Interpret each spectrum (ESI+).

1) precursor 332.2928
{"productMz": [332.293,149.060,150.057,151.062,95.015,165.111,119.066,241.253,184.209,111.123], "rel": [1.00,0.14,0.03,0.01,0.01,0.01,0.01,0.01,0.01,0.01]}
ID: Best ion formula, uncertain: C20H39NNaO+. Another ion of the same compound would help confirm this. Eluted at 7.7 min.

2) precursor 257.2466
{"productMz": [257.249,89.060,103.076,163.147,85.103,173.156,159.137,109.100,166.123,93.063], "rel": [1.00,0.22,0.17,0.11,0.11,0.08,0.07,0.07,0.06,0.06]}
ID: The ion is C16H33O2+. Eluted at 7.5 min.

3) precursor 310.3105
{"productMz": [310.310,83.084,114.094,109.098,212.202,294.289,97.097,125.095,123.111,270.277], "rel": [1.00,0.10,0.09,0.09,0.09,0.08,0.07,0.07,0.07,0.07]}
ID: Best ion formula, uncertain: C20H40NO+. Eluted at 7.6 min.

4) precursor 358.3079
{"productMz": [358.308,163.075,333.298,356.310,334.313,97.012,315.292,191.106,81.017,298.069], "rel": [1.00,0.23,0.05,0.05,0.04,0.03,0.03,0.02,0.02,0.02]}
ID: The ion is C22H41NNaO+. Another ion of the same compound would help confirm this. Eluted at 7.9 min.

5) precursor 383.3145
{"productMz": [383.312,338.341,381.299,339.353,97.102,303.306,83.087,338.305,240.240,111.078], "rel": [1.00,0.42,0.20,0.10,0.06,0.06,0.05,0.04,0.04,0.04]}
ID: Fragments with one fitting formula: 97.102 C7H13+. No confident formula. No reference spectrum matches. Eluted at 7.6 min.

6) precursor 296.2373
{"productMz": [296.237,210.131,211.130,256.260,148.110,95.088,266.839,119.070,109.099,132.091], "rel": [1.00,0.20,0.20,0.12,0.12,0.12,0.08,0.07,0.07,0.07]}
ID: No confident formula. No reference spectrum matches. Eluted at 7.8 min.

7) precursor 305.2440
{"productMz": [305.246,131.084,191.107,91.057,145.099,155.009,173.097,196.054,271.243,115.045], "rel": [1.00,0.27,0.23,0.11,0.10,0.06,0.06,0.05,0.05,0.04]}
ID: Best ion formula, uncertain: C18H34NaO2+. Another ion of the same compound would help confirm this. Eluted at 7.7 min.

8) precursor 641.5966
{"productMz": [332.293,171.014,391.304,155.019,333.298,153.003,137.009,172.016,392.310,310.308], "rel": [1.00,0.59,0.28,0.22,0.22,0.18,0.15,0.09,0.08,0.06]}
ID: Best ion formula, uncertain: C40H78N2NaO2+. Another ion of the same compound would help confirm this. Much of the strong signal is not assigned to this ion. Eluted at 7.7 min.

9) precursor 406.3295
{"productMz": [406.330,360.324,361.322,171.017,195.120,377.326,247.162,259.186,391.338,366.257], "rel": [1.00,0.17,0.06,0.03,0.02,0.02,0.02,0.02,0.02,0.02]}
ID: The ion is C25H44NO3+. This scan alone may not settle the call. Eluted at 7.6 min.

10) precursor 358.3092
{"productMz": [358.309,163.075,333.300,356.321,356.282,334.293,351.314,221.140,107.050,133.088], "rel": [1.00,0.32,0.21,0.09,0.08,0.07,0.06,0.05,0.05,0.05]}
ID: The ion is C22H41NNaO+. Another ion of the same compound would help confirm this. Eluted at 7.9 min.

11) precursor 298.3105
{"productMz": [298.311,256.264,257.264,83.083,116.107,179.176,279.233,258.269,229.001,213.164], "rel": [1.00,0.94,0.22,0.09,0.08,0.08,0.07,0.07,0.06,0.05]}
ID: Ion C19H40NO+, likely [M+H]+ of C19H39NO; structure open. This scan alone may not settle the call. Estimated probability 0.80. Eluted at 7.9 min.
Chance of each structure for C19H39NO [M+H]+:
Palmitoylisopropylamide, CCCCCCCCCCCCCCCC(=O)NC(C)C, p=0.11
none of these, p=0.89
Assigned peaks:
116.107 C6H14NO+
256.264 C16H34NO+
298.311 C19H40NO+ (precursor)

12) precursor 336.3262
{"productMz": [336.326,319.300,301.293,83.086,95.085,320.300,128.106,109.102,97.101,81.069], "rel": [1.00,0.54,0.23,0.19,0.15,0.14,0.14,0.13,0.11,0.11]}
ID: A weak lead: FA 22:2 amide, C22H41NO, [M+H]+. Estimated probability 0.75. Eluted at 7.9 min.
Assigned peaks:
81.069 C6H9+
83.086 C6H11+
95.085 C7H11+
97.101 C7H13+
109.102 C8H13+
128.106 C7H14NO+
319.300 C22H39O+
336.326 C22H42NO+ (precursor)

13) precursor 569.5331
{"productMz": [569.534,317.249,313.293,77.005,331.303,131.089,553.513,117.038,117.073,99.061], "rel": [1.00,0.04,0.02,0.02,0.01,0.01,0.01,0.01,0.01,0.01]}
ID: No confident formula. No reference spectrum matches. Eluted at 7.5 min.

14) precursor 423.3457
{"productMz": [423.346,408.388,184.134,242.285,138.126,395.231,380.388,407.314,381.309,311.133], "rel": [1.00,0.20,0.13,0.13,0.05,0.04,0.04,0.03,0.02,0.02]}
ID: No confident formula. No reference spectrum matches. Eluted at 7.8 min.

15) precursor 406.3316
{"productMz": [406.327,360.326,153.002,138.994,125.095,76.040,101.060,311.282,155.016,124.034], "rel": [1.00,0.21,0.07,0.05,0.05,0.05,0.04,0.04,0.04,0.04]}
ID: Losses from the precursor: CH2O2 to 360.326. Fragments with one fitting formula: 101.060 C5H9O2+, 76.040 C2H6NO2+. No confident formula. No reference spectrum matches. Eluted at 7.6 min.

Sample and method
Instrument: maXis
Run type: blank
Title: Danone fermentation study
Tags: fecal, fermentation, fermented foods
Accession: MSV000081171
